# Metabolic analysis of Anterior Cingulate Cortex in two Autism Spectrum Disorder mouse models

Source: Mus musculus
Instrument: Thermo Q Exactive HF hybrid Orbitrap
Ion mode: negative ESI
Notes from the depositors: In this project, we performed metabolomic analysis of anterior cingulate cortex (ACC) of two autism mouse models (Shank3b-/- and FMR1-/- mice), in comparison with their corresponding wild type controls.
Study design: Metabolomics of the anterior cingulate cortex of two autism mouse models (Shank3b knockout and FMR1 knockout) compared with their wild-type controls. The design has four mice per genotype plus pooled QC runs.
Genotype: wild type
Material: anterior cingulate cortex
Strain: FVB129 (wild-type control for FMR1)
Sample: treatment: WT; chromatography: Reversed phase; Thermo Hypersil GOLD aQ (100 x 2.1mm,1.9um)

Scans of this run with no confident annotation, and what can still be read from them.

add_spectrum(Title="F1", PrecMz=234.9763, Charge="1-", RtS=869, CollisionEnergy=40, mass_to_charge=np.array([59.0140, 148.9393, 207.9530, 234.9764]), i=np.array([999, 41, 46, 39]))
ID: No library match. Formula candidates: C6H4ClN2O6- 0.11.

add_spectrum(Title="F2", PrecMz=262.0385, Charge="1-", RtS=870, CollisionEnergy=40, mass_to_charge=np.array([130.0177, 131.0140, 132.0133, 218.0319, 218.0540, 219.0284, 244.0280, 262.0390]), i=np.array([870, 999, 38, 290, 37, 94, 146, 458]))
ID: Likely metal adduct ion.

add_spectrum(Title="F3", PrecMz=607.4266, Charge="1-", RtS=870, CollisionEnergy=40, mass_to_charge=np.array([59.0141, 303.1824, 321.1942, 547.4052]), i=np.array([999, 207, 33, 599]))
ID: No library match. No formula scored well. Losses from the precursor: C2H4O2 to 547.4052.

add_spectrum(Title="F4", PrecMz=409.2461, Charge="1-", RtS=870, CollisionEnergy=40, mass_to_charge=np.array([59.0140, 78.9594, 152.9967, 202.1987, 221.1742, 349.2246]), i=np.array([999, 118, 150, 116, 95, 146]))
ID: Ion formula probably C19H37O9-. This scan alone may not settle the call.
Fragment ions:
  59.0140: C2H3O2-
  349.2246: C17H33O7- loss of C2H4O2

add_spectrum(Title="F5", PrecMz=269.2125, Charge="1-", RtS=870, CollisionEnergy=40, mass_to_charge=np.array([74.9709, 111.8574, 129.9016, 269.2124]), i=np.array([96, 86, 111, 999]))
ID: Ion formula C16H29O3-; adduct and structure open. This scan alone may not settle the call.

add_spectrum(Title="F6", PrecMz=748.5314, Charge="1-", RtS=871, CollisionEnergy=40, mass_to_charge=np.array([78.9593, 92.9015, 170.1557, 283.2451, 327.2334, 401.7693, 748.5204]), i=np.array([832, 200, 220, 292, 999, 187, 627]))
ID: Ion C43H75NO7P-, likely [M-H]- of C43H76NO7P; structure open. Class: Glycerophospholipids.
Fragment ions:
  78.9593: O3P-
  170.1557: C10H20NO-
  327.2334: C22H31O2-

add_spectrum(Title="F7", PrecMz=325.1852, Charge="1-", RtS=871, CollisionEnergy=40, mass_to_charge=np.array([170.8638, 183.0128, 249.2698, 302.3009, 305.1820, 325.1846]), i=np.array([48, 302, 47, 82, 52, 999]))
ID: Ion formula probably C18H29O3S-. The spectrum may be mixed.
Ranked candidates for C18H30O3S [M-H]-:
  0.34 Dodecylbenzenesulfonic acid, CCCCCCCCCCCCc1ccc(S(=O)(=O)O)cc1
  0.66 other
Fragment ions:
  183.0128: C8H7O3S- loss of C10H22
  325.1846: C18H29O3S- (precursor)

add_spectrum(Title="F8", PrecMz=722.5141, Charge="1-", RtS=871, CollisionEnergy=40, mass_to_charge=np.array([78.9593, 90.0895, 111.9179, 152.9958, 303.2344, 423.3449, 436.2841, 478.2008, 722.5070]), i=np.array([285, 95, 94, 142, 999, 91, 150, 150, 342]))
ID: Ion formula C41H73NO7P-; adduct and structure open. Class: Glycerophospholipids.
Fragment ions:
  78.9593: O3P-
  152.9958: C3H6O5P-
  303.2344: C20H31O2-
  436.2841: C21H43NO6P-
  722.5070: C41H73NO7P- (precursor)

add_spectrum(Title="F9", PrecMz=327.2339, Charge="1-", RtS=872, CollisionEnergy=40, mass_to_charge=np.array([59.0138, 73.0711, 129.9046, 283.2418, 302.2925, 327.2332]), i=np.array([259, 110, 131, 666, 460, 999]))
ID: Ion formula probably C22H31O2-. Possibly formed in the source.

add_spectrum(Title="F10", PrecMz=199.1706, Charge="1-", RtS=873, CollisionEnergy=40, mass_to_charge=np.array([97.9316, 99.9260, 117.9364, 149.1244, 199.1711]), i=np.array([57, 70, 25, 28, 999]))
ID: Ion formula probably C12H23O2-.

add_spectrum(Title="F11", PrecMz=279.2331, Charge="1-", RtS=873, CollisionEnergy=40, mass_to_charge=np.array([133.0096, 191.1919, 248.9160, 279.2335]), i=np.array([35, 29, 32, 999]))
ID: Ion formula probably C18H31O2-. This scan alone may not settle the call.

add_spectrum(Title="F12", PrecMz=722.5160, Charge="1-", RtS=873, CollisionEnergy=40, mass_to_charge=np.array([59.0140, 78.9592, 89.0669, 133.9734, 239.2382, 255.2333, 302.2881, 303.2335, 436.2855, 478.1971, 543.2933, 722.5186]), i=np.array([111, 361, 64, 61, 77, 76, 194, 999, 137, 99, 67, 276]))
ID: Ion C41H73NO7P-, likely [M-H]- of C41H74NO7P; structure open. Class: Glycerophospholipids.
Fragment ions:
  59.0140: C2H3O2-
  78.9592: O3P-
  239.2382: C16H31O-
  255.2333: C16H31O2-
  303.2335: C20H31O2-
  436.2855: C21H43NO6P-
  722.5186: C41H73NO7P- (precursor)

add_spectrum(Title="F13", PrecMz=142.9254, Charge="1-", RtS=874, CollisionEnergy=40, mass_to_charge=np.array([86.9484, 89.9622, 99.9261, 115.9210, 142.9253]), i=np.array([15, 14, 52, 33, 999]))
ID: Ion formula probably C3BrN2-. This scan alone may not settle the call.

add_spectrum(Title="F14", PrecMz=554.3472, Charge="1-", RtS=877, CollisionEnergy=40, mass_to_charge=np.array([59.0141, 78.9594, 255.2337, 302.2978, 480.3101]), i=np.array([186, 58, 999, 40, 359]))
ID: Likely the lipid LPC 16:0 (C24H50NO7P, [M+CH3COO]-).
Fragment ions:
  59.0141: C2H3O2-
  78.9594: O3P-
  255.2337: C16H31O2-
  480.3101: C23H47NO7P- loss of C3H6O2

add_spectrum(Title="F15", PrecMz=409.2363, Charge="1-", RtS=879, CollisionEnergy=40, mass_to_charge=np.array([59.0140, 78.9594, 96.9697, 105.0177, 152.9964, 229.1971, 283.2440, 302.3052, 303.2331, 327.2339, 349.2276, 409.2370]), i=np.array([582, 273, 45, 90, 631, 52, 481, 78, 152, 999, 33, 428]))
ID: Ion formula C19H38O7P-; adduct and structure open. This scan alone may not settle the call.

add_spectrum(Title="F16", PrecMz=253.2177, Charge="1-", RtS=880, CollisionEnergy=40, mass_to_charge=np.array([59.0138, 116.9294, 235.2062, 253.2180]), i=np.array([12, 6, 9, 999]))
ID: Ion formula probably C16H29O2-.

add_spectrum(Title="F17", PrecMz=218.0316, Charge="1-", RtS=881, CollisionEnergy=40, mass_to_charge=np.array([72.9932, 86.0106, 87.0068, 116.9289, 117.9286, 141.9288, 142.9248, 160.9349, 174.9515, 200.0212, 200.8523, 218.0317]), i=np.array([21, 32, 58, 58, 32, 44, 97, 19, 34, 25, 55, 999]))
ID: Likely inorganic or metal-containing ion.

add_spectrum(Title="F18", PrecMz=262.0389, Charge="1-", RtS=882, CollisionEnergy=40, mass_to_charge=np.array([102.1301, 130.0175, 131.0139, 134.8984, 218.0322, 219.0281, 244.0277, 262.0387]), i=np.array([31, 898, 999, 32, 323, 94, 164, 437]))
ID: Likely metal adduct ion.

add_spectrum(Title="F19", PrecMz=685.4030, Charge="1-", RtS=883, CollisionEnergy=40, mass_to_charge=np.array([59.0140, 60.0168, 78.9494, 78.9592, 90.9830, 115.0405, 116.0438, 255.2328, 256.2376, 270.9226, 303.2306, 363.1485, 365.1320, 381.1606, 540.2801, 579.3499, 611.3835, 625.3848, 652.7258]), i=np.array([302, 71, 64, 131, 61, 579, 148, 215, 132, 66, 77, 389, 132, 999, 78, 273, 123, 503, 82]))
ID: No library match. No formula scored well.
